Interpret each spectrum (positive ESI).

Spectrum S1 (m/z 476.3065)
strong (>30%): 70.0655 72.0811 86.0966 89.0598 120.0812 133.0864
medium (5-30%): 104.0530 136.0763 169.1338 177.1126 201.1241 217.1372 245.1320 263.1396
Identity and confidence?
Ion formula probably C20H46NO11+. The call may need more than this one scan. Confidence 0.72. tR 2.2 min.
Peak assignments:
- 89.0598 C4H9O2+
- 133.0864 C6H13O3+
- 177.1126 C8H17O4+

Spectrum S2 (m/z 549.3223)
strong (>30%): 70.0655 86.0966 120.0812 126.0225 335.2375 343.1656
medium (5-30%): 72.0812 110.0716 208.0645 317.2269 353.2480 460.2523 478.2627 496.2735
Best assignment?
Ion formula probably C26H49N2O8S+. Another ion of the same compound would help confirm this. Confidence 0.66. tR 2.8 min.
Peak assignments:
- 70.0655 C4H8N+
- 72.0812 C4H10N+
- 86.0966 C5H12N+
- 120.0812 C8H10N+
- 126.0225 C2H8NO3S+
- 208.0645 C7H14NO4S+
- 317.2269 C16H33N2O2S+
- 460.2523 C26H38NO4S+ loss of H11NO4
- 478.2627 C26H40NO5S+ loss of H9NO3
- 496.2735 C26H42NO6S+ loss of 2 H2O + NH3

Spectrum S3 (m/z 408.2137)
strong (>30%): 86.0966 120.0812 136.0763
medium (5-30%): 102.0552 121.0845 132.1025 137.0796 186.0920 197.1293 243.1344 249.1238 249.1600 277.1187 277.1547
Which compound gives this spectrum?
Likely formula C20H29N3O6 ([M+H]+, ion C20H30N3O6+). Confidence 0.98. tR 2.5 min.
Peak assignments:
- 86.0966 C5H12N+
- 102.0552 C4H8NO2+
- 120.0812 C8H10N+
- 132.1025 C6H14NO2+
- 136.0763 C8H10NO+
- 186.0920 C12H12NO+
- 197.1293 C10H17N2O2+
- 243.1344 C11H19N2O4+ loss of C9H11NO2
- 249.1238 C13H17N2O3+ loss of C7H13NO3
- 249.1600 C14H21N2O2+ loss of C6H9NO4
- 277.1187 C14H17N2O4+ loss of C6H13NO2
- 277.1547 C15H21N2O3+ loss of C5H9NO3
Ranked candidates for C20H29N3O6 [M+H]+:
- 0.08 Glu-Leu-Phe, CC(C)CC(NC(=O)C(N)CCC(=O)O)C(=O)NC(Cc1ccccc1)C(=O)O
- 0.03 Glu-Ile-Phe, CCC(C)C(NC(=O)C(N)CCC(=O)O)C(=O)NC(Cc1ccccc1)C(=O)O
- 0.89 something else

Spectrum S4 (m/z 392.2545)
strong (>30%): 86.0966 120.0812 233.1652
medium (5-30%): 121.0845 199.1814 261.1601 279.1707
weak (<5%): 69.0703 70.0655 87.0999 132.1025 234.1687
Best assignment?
[M+H]+ of C21H33N3O4; a weak lead is Leu-Ile-Phe, CCC(C)C(NC(=O)C(N)CC(C)C)C(=O)NC(Cc1ccccc1)C(=O)O or something close to it. Confidence 0.52. tR 2.7 min.
Peak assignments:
- 70.0655 C4H8N+
- 86.0966 C5H12N+
- 120.0812 C8H10N+
- 199.1814 C11H23N2O+ loss of C10H11NO3
- 233.1652 C14H21N2O+ loss of C7H13NO3
- 261.1601 C15H21N2O2+ loss of C6H13NO2
- 279.1707 C15H23N2O3+ loss of C6H11NO
Ranked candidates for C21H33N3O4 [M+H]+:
- 0.14 Leu-Leu-Phe, CC(C)CC(N)C(=O)NC(CC(C)C)C(=O)NC(Cc1ccccc1)C(=O)O
- 0.05 Ile-Leu-Phe, CCC(C)C(N)C(=O)NC(CC(C)C)C(=O)NC(Cc1ccccc1)C(=O)O
- 0.04 Ile-Ile-Phe, CCC(C)C(N)C(=O)NC(C(=O)NC(Cc1ccccc1)C(=O)O)C(C)CC
- 0.03 Leu-Ile-Phe, CCC(C)C(NC(=O)C(N)CC(C)C)C(=O)NC(Cc1ccccc1)C(=O)O
- 0.74 something else

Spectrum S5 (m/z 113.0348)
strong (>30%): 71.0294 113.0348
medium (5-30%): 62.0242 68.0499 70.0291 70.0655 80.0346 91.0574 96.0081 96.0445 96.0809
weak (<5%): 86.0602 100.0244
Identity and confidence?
Likely formula C4H4N2O2 ([M+H]+, ion C4H5N2O2+). Much of the strong signal is not assigned to this ion. tR 2.2 min.

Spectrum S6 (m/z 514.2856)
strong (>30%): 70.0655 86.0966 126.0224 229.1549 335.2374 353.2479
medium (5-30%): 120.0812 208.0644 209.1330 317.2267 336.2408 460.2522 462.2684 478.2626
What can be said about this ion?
Likely formula C26H43NO7S ([M+H]+, ion C26H44NO7S+). Confidence 0.76. tR 2.8 min.
Peak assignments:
- 70.0655 C4H8N+
- 86.0966 C5H12N+
- 120.0812 C8H10N+
- 126.0224 C2H8NO3S+
- 208.0644 C7H14NO4S+
- 209.1330 C16H17+
- 317.2267 C24H29+ loss of C2H15NO7S
- 335.2374 C24H31O+ loss of C2H13NO6S
- 353.2479 C24H33O2+ loss of C2H11NO5S
- 460.2522 C26H38NO4S+ loss of 3 H2O
- 478.2626 C26H40NO5S+ loss of 2 H2O
Ranked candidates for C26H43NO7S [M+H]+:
- 0.11 7-oxo-taurodeoxycholate, CC(CCC(=O)NCCS(=O)(=O)O)C1CCC2C3C(=O)CC4CC(O)CCC4(C)C3CC(O)C12C
- 0.06 CC(CCC(=O)NCCS(=O)(=O)O)C1CCC2C3C(=O)C(O)C4CC(O)CCC4(C)C3CCC12C (in silico)
- 0.83 something else

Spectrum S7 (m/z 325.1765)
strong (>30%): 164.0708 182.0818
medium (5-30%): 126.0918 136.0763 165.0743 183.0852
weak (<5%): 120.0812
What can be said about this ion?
Ion formula probably C16H25N2O5+. Another ion of the same compound would help confirm this. Confidence 0.85. tR 2.6 min.
Peak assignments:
- 126.0918 C7H12NO+ loss of C9H13NO4
- 136.0763 C8H10NO+ loss of C8H15NO4
- 164.0708 C9H10NO2+ loss of C7H15NO3
- 182.0818 C9H12NO3+ loss of C7H13NO2

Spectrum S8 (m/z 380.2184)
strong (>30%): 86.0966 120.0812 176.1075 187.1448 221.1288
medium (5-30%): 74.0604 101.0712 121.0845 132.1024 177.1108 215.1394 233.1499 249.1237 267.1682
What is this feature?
[M+H]+ of C19H29N3O5; a weak lead is Leu-Thr-Phe, CC(C)CC(N)C(=O)NC(C(=O)NC(Cc1ccccc1)C(=O)O)C(C)O or something close to it. Confidence 0.51. tR 2.5 min.
Peak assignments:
- 74.0604 C3H8NO+
- 86.0966 C5H12N+
- 101.0712 C4H9N2O+
- 120.0812 C8H10N+
- 132.1024 C6H14NO2+
- 176.1075 C11H14NO+
- 187.1448 C9H19N2O2+ loss of C10H11NO3
- 215.1394 C10H19N2O3+ loss of C9H11NO2
- 221.1288 C12H17N2O2+ loss of C7H13NO3
- 233.1499 C10H21N2O4+ loss of C9H9NO
- 249.1237 C13H17N2O3+ loss of C6H13NO2

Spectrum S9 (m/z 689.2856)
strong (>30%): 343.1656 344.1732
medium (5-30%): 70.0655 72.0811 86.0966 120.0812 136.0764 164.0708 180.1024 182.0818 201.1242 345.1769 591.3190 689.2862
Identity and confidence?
By mass alone: 136.0764 C8H10NO+, 120.0812 C8H10N+, 86.0966 C5H12N+, 72.0811 C4H10N+, 70.0655 C4H8N+. Commonly read as 86.0966 (leucine or isoleucine immonium), 70.0655 (proline immonium), though other structures fit. Formula candidates: C33H45N4O10S+ (100% of fragment height). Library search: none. tR 2.8 min.

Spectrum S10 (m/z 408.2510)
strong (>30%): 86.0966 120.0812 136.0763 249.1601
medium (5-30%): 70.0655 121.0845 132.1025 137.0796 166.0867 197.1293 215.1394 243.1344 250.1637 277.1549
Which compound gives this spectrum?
[M+H]+ of C21H33N3O5; a weak lead is Tyr-Leu-Ile, CCC(C)C(NC(=O)C(CC(C)C)NC(=O)C(N)Cc1ccc(O)cc1)C(=O)O or something close to it. Confidence 0.52. tR 2.5 min.
Peak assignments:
- 70.0655 C4H8N+
- 86.0966 C5H12N+
- 120.0812 C8H10N+
- 132.1025 C6H14NO2+
- 136.0763 C8H10NO+
- 166.0867 C9H12NO2+
- 197.1293 C10H17N2O2+
- 215.1394 C10H19N2O3+ loss of C11H15NO2
- 243.1344 C11H19N2O4+ loss of C10H15NO
- 249.1601 C14H21N2O2+ loss of C7H13NO3
- 277.1549 C15H21N2O3+ loss of C6H13NO2

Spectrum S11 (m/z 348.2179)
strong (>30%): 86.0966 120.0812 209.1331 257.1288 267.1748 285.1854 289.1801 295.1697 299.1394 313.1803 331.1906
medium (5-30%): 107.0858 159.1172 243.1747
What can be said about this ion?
Ion formula probably C20H30NO4+. Confidence 0.56. tR 2.8 min.
Peak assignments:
- 107.0858 C8H11+
- 159.1172 C12H15+ loss of C8H15NO4
- 243.1747 C17H23O+ loss of C3H7NO3
- 267.1748 C19H23O+ loss of CH7NO3
- 285.1854 C19H25O2+ loss of CH5NO2
- 289.1801 C18H25O3+ loss of C2H5NO
- 295.1697 C20H23O2+ loss of 2 H2O + NH3
- 313.1803 C20H25O3+ loss of H2O + NH3
- 331.1906 C20H27O4+ loss of NH3

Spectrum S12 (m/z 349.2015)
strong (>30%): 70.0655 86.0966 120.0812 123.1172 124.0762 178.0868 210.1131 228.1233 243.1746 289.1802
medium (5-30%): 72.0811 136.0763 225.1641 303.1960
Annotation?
Losses from the precursor: CH2O2 to 303.1960, C2H4O2 to 289.1802. By mass alone: 136.0763 C8H10NO+, 124.0762 C7H10NO+, 123.1172 C9H15+, 120.0812 C8H10N+, 86.0966 C5H12N+, 72.0811 C4H10N+, 70.0655 C4H8N+. Commonly read as 136.0763 (tyrosine immonium), 120.0812 (phenylalanine immonium), 86.0966 (leucine or isoleucine immonium), though other structures fit. No formula scored well. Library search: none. tR 2.7 min.

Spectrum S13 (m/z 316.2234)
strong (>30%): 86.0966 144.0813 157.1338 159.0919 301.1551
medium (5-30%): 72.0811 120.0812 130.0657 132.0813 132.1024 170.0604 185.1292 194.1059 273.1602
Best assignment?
Ion formula probably C15H30N3O4+. Confidence 0.71. tR 2.3 min.
Peak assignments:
- 72.0811 C4H10N+
- 86.0966 C5H12N+
- 120.0812 C8H10N+ loss of C7H20N2O4
- 130.0657 C9H8N+ loss of C6H22N2O4
- 132.0813 C9H10N+ loss of C6H20N2O4
- 132.1024 C6H14NO2+ loss of C9H16N2O2
- 144.0813 C10H10N+ loss of C5H20N2O4
- 157.1338 C8H17N2O+ loss of C7H13NO3
- 159.0919 C10H11N2+ loss of C5H19NO4
- 170.0604 C11H8NO+ loss of C4H22N2O3
- 185.1292 C9H17N2O2+ loss of C6H13NO2

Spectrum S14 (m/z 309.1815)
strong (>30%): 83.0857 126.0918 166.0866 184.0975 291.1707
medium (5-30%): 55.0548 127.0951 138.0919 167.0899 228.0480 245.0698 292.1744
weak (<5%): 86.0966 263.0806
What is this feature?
Ion formula probably C16H25N2O4+. The call may need more than this one scan. Confidence 0.66. tR 2.7 min.
Peak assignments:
- 55.0548 C4H7+
- 83.0857 C6H11+
- 86.0966 C5H12N+
- 126.0918 C7H12NO+ loss of C9H13NO3
- 138.0919 C8H12NO+ loss of C8H13NO3
- 166.0866 C9H12NO2+ loss of C7H13NO2
- 184.0975 C9H14NO3+ loss of C7H11NO
- 291.1707 C16H23N2O3+ loss of H2O

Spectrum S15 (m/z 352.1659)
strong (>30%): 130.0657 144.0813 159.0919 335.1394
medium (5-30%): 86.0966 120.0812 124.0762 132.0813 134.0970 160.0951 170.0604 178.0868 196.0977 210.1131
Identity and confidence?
Likely Trp-Phe, NC(Cc1c[nH]c2ccccc12)C(=O)NC(Cc1ccccc1)C(=O)O or a close isomer (C20H21N3O3, [M+H]+). Class: Carboxylic acids and derivatives. Confidence 0.80. tR 2.7 min.
Peak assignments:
- 86.0966 C5H12N+
- 120.0812 C8H10N+
- 124.0762 C7H10NO+
- 130.0657 C9H8N+
- 132.0813 C9H10N+
- 134.0970 C9H12N+
- 144.0813 C10H10N+
- 159.0919 C10H11N2+ loss of C10H11NO3
- 170.0604 C11H8NO+ loss of C9H14N2O2
- 178.0868 C10H12NO2+ loss of C10H10N2O
- 196.0977 C10H14NO3+ loss of C10H8N2
- 210.1131 C11H16NO3+ loss of C9H6N2
- 335.1394 C20H19N2O3+ loss of NH3
Ranked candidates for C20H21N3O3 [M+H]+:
- 0.80 Trp-Phe, NC(Cc1c[nH]c2ccccc12)C(=O)NC(Cc1ccccc1)C(=O)O
- 0.04 H-phe-trp-oh, NC(Cc1ccccc1)C(=O)NC(Cc1c[nH]c2ccccc12)C(=O)O
- 0.16 something else

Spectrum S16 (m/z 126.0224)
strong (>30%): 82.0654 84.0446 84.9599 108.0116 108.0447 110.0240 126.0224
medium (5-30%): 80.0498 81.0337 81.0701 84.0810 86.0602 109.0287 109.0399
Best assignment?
Composition C2H8NO3S+; not identified further. Much of the strong signal is not assigned to this ion. tR 2.5 min.

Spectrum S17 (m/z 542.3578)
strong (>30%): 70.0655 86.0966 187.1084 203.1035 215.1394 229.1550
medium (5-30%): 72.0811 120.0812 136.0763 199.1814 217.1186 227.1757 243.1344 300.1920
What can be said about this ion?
[M+H]+ of C26H47N5O7; a weak lead is CCC(C)C(NC(=O)C(N)CC(C)C)C(=O)NC(C(=O)NC(C(=O)N1CCCC1C(=O)O)C(C)O)C(C)C or something close to it. Confidence 0.51. tR 2.4 min.
Peak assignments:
- 70.0655 C4H8N+
- 72.0811 C4H10N+
- 86.0966 C5H12N+
- 120.0812 C8H10N+
- 136.0763 C8H10NO+
- 187.1084 C8H15N2O3+
- 199.1814 C11H23N2O+
- 203.1035 C8H15N2O4+
- 215.1394 C10H19N2O3+
- 217.1186 C9H17N2O4+
- 227.1757 C12H23N2O2+
- 229.1550 C11H21N2O3+
- 243.1344 C11H19N2O4+
- 300.1920 C14H26N3O4+

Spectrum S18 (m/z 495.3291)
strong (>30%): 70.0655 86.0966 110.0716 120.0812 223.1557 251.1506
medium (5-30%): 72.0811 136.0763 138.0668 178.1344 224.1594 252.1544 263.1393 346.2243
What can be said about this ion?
Likely formula C24H42N6O5 ([M+H]+, ion C24H43N6O5+). Confidence 0.85. tR 2.4 min.
Peak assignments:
- 70.0655 C4H8N+
- 72.0811 C4H10N+
- 86.0966 C5H12N+
- 110.0716 C5H8N3+
- 120.0812 C8H10N+
- 136.0763 C8H10NO+
- 138.0668 C6H8N3O+
- 178.1344 C10H16N3+
- 223.1557 C11H19N4O+
- 251.1506 C12H19N4O2+
- 263.1393 C14H19N2O3+
- 346.2243 C18H28N5O2+ loss of C6H15NO3

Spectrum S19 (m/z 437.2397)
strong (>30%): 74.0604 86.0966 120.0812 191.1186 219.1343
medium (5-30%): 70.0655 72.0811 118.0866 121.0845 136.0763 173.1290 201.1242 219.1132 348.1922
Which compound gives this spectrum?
Formula candidates: C21H33N4O6+ (100% of fragment height). If right, neutral C21H32N4O6, [M+H]+. Assuming C21H33N4O6+: main product ions: 348.1922 C18H26N3O4+, 219.1343 C9H19N2O4+, 219.1132 C12H15N2O2+, 201.1242 C9H17N2O3+, 191.1186 C11H15N2O+, 173.1290 C8H17N2O2+, 136.0763 C8H10NO+, 120.0812 C8H10N+, 118.0866 C5H12NO2+, 86.0966 C5H12N+, 74.0604 C3H8NO+, 72.0811 C4H10N+, 70.0655 C4H8N+. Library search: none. tR 2.3 min.

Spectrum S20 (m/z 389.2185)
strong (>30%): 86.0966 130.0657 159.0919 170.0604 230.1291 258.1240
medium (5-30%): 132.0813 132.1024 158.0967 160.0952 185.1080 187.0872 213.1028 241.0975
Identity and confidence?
[M+H]+ of C20H28N4O4; a weak lead is CC(C)CC(NC(=O)C(C)NC(=O)C(N)Cc1c[nH]c2ccccc12)C(=O)O or something close to it. Confidence 0.52. tR 2.7 min.
Peak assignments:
- 86.0966 C5H12N+
- 130.0657 C9H8N+
- 132.0813 C9H10N+
- 132.1024 C6H14NO2+
- 158.0967 C11H12N+
- 159.0919 C10H11N2+
- 170.0604 C11H8NO+
- 185.1080 C12H13N2+
- 187.0872 C11H11N2O+
- 213.1028 C13H13N2O+ loss of C7H16N2O3
- 230.1291 C13H16N3O+ loss of C7H13NO3
- 241.0975 C14H13N2O2+ loss of C6H16N2O2
- 258.1240 C14H16N3O2+ loss of C6H13NO2
Ranked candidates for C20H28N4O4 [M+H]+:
- 0.15 CC(C)CC(NC(=O)C(C)NC(=O)C(N)Cc1c[nH]c2ccccc12)C(=O)O
- 0.08 CCC(C)C(NC(=O)C(C)NC(=O)C(N)Cc1c[nH]c2ccccc12)C(=O)O
- 0.77 something else

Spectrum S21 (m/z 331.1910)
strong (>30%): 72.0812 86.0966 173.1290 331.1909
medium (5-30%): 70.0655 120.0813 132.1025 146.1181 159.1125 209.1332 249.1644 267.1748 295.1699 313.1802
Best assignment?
Losses from the precursor: H2O to 313.1802, 2 H2O to 295.1699, CH2O2 + H2O to 267.1748. By mass alone: 173.1290 C8H17N2O2+, 146.1181 C7H16NO2+, 132.1025 C6H14NO2+, 120.0813 C8H10N+, 86.0966 C5H12N+, 72.0812 C4H10N+, 70.0655 C4H8N+. Commonly read as 120.0813 (phenylalanine immonium), 86.0966 (leucine or isoleucine immonium), 70.0655 (proline immonium), though other structures fit. No formula scored well. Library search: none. tR 2.4 min.

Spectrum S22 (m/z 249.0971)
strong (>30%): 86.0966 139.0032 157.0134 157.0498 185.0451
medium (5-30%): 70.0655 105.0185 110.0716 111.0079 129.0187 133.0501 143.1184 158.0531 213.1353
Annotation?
By mass alone: 133.0501 C5H9O4+, 129.0187 C5H5O4+, 110.0716 C5H8N3+, 105.0185 C3H5O4+, 86.0966 C5H12N+, 70.0655 C4H8N+. Commonly read as 86.0966 (leucine or isoleucine immonium), though other structures fit. No formula scored well. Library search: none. tR 2.3 min.

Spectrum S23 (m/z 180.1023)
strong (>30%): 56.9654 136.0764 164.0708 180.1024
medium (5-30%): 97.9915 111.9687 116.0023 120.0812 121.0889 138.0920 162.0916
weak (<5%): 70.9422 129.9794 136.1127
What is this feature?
Ion formula probably C10H14NO2+. Confidence 0.65. tR 2.7 min.
Peak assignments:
- 120.0812 C8H10N+ loss of C2H4O2
- 121.0889 C8H11N+•
- 136.0764 C8H10NO+ loss of C2H4O
- 136.1127 C9H14N+ loss of CO2
- 138.0920 C8H12NO+ loss of C2H2O
- 162.0916 C10H12NO+ loss of H2O
- 164.0708 C9H10NO2+ loss of CH4
- 180.1024 C10H14NO2+ precursor

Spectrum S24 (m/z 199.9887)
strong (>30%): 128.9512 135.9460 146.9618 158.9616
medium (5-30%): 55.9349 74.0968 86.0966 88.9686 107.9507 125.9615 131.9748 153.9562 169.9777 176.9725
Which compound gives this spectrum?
Reads as inorganic or metal-containing ion. Confidence 0.80. tR 2.5 min.

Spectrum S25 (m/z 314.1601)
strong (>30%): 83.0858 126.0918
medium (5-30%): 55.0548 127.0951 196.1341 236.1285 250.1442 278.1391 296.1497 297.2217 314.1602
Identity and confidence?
Composition C15H24NO6+; not identified further. A better scan would help confirm this. Confidence 0.92. tR 2.8 min.
Peak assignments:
- 55.0548 C4H7+
- 83.0858 C6H11+
- 126.0918 C7H12NO+ loss of C8H12O5
- 196.1341 C11H18NO2+ loss of C4H6O4
- 236.1285 C13H18NO3+ loss of C2H6O3
- 250.1442 C14H20NO3+ loss of CH2O2 + H2O
- 278.1391 C15H20NO4+ loss of 2 H2O
- 296.1497 C15H22NO5+ loss of H2O
- 314.1602 C15H24NO6+ precursor

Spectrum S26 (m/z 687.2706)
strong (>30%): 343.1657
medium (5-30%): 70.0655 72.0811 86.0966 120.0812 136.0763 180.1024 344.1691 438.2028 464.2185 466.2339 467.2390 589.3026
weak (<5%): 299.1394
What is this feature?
By mass alone: 136.0763 C8H10NO+, 120.0812 C8H10N+, 86.0966 C5H12N+, 72.0811 C4H10N+, 70.0655 C4H8N+. Commonly read as 86.0966 (leucine or isoleucine immonium), though other structures fit. Formula candidates: C33H43N4O10S+ (100% of fragment height). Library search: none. tR 2.7 min.

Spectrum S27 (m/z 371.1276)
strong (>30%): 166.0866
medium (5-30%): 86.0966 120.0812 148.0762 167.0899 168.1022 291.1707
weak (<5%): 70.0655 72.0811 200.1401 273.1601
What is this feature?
Formula candidates: C16H23N2O6S+ (90% of fragment height). If right, neutral C16H22N2O6S, [M+H]+. Assuming C16H23N2O6S+: main product ions: 291.1707 C16H23N2O3+, 168.1022 C9H14NO2+, 166.0866 C9H12NO2+, 148.0762 C9H10NO+, 120.0812 C8H10N+, 86.0966 C5H12N+. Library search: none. tR 2.6 min.

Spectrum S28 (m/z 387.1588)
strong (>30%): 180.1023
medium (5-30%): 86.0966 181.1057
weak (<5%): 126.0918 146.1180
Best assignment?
Formula candidates: C17H27N2O6S+ (97% of fragment height). If right, neutral C17H26N2O6S, [M+H]+. Assuming C17H27N2O6S+: fragments: 180.1023 C10H14NO2+, 126.0918 C7H12NO+, 86.0966 C5H12N+. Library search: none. tR 2.8 min.

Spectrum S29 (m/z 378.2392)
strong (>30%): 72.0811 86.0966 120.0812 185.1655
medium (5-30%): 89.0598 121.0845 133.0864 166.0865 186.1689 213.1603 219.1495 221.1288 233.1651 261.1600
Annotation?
[M+H]+ of C20H31N3O4; a weak lead is Val-Ile-Phe, CCC(C)C(NC(=O)C(N)C(C)C)C(=O)NC(Cc1ccccc1)C(=O)O or something close to it. Class: Polypeptides. Confidence 0.52. tR 2.6 min.
Peak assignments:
- 72.0811 C4H10N+
- 86.0966 C5H12N+
- 120.0812 C8H10N+
- 166.0865 C9H12NO2+
- 185.1655 C10H21N2O+ loss of C10H11NO3
- 213.1603 C11H21N2O2+ loss of C9H11NO2
- 219.1495 C13H19N2O+ loss of C7H13NO3
- 221.1288 C12H17N2O2+ loss of C8H15NO2
- 233.1651 C14H21N2O+ loss of C6H11NO3
- 261.1600 C15H21N2O2+ loss of C5H11NO2
Ranked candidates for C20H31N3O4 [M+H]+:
- 0.19 Val-Leu-Phe, CC(C)CC(NC(=O)C(N)C(C)C)C(=O)NC(Cc1ccccc1)C(=O)O
- 0.08 Val-Ile-Phe, CCC(C)C(NC(=O)C(N)C(C)C)C(=O)NC(Cc1ccccc1)C(=O)O
- 0.73 something else

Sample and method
Species: Mus musculus
MS platform: Q-Exactive
Run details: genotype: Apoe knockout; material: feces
Project: ApoEKO IHC mousegut
